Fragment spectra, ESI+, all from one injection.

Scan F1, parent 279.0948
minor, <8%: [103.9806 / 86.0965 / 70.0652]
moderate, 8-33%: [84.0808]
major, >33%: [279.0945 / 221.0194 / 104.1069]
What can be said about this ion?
Likely formula C11H16N2O5 ([M+Na]+, ion C11H16N2NaO5+). This ion alone may not settle the call. tR 0.4 min.

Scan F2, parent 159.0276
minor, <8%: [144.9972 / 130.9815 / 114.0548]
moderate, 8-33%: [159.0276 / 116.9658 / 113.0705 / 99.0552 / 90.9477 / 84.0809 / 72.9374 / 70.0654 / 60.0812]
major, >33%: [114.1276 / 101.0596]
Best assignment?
Reads as inorganic or metal-containing ion. This scan alone may not settle the call. tR 0.4 min.

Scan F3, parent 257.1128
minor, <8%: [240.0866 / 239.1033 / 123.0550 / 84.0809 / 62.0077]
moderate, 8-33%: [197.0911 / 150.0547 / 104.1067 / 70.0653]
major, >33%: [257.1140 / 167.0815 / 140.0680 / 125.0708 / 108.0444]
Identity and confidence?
Neutral losses: C2H4O2 to 197.0911, C5H8O4 to 125.0708. [M+H]+ of C11H16N2O5; best candidate, uncertain: 1-(beta-Ribofuranosyl)-1,4-dihydronicotinamide, NC(=O)C1=CN(C2OC(CO)C(O)C2O)C=CC1. tR 0.4 min.
Ranked candidates for C11H16N2O5 [M+H]+: 0.53 1-(beta-Ribofuranosyl)-1,4-dihydronicotinamide, NC(=O)C1=CN(C2OC(CO)C(O)C2O)C=CC1 | 0.06 O=C(NC1OC(CO)C(O)C1O)C1C=NC=CC1 | 0.41 other

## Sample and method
Sample origin: Rattus
Acquired on: Q Exactive
Study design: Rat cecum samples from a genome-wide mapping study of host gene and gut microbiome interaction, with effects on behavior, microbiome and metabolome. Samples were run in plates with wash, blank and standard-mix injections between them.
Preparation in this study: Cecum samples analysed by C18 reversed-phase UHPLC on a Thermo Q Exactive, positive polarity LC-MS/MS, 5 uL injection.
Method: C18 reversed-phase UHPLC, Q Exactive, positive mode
Material: cecum
Data set: SEED - Rat Cecum
